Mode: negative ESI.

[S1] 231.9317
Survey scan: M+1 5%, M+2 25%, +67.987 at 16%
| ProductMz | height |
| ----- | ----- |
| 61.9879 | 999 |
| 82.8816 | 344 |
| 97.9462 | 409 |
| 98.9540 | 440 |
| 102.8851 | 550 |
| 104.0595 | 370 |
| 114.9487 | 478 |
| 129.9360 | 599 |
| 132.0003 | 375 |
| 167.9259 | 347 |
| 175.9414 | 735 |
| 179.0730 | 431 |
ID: Likely inorganic or metal-containing ion. It comes off at 285 s. Energy setting: 35.

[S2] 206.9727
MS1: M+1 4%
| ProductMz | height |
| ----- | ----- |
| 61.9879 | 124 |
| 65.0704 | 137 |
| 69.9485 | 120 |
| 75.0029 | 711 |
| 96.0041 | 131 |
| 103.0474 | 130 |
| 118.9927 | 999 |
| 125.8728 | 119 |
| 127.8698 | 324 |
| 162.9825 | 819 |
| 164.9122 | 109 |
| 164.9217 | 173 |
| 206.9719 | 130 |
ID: Likely inorganic or metal-containing ion. It comes off at 285 s. Energy setting: 35.

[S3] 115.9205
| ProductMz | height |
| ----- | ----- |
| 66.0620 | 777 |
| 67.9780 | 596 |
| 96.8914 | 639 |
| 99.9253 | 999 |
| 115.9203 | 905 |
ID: Likely inorganic or metal-containing ion. It comes off at 286 s. Energy setting: 35.

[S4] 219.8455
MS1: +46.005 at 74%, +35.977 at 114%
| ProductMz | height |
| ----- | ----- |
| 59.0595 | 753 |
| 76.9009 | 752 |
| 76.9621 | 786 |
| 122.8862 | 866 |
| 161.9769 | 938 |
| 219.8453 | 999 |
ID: Likely inorganic or metal-containing ion. It comes off at 286 s. Energy setting: 35.

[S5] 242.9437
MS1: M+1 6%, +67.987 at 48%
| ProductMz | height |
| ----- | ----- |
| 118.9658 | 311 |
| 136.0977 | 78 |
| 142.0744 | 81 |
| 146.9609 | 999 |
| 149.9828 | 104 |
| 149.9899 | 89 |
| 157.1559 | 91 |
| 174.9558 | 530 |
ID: Likely inorganic or metal-containing ion. A better scan would help confirm this. It comes off at 286 s. Energy setting: 35.

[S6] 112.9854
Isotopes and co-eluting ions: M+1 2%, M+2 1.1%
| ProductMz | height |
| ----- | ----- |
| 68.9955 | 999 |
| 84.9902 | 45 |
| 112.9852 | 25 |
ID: [M-H]- of C2HF3O2; best candidate, uncertain: Trifluoroacetic acid, O=C(O)C(F)(F)F. It comes off at 287 s. Energy setting: 35.
Possible structures for C2HF3O2 [M-H]- (probability): Trifluoroacetic acid, O=C(O)C(F)(F)F, p=0.51; none of these, p=0.49
Fragment ions: 112.9852 C2F3O2- (precursor); 84.9902 CF3O-; 68.9955 CF3-

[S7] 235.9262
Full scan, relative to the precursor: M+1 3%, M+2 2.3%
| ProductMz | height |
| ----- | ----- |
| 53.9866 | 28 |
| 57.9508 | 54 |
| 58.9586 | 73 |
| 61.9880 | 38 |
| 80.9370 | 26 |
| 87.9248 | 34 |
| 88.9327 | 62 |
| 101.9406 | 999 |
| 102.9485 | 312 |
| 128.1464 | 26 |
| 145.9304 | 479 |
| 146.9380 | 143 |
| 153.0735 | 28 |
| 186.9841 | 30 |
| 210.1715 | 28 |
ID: Likely inorganic or metal-containing ion. It comes off at 287 s. Energy setting: 35.

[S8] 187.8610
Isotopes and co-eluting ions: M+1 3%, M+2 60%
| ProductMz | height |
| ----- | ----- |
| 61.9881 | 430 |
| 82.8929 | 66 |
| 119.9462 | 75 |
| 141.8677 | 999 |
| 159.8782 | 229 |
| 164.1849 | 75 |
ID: Likely inorganic or metal-containing ion. It comes off at 287 s. Energy setting: 35.

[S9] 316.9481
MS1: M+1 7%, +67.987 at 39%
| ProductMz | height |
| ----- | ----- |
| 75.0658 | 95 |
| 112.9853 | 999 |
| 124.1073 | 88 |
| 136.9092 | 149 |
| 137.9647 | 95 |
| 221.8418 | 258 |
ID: Likely inorganic or metal-containing ion. It comes off at 288 s. Energy setting: 35.

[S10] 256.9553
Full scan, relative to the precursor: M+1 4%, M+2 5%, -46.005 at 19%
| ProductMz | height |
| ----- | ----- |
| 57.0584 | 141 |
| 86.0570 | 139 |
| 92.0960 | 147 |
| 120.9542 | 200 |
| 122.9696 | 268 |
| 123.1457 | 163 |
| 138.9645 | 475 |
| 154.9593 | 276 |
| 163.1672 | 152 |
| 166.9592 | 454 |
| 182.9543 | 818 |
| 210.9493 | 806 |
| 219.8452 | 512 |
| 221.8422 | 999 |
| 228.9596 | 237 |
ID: Likely inorganic or metal-containing ion. It comes off at 288 s. Energy setting: 35.

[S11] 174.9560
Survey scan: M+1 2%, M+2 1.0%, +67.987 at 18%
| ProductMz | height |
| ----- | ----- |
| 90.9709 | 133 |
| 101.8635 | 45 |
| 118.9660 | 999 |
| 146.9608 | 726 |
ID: Probably not a sample metabolite as such: calcium adduct ion, CaC3H3O6-. It comes off at 288 s. Energy setting: 35.

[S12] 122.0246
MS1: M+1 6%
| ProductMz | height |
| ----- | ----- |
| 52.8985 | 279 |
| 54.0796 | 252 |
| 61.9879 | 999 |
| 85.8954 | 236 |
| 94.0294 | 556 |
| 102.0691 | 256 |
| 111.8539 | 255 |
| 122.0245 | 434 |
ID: The ion is C6H4NO2-. A better scan would help confirm this. Some main peaks are unassigned, so the spectrum may be mixed. It comes off at 289 s. Energy setting: 35.

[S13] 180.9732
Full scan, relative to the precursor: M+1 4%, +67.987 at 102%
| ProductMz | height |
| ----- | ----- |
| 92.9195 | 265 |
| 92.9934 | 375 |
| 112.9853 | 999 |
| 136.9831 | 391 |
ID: Likely inorganic or metal-containing ion. It comes off at 289 s. Energy setting: 35.

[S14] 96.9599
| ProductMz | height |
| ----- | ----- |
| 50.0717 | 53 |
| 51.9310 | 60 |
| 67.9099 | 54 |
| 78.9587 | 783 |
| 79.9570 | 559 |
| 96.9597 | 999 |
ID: Likely inorganic or metal-containing ion. A better scan would help confirm this. It comes off at 290 s. Energy setting: 35.

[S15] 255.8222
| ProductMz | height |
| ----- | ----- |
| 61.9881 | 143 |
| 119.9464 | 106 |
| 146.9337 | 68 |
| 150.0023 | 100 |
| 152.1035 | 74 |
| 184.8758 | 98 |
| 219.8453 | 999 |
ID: Likely inorganic or metal-containing ion. A better scan would help confirm this. It comes off at 290 s. Energy setting: 35.

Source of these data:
Organism: Vibrio cholerae
MS platform: Thermo Fusion Orbitrap
Sample: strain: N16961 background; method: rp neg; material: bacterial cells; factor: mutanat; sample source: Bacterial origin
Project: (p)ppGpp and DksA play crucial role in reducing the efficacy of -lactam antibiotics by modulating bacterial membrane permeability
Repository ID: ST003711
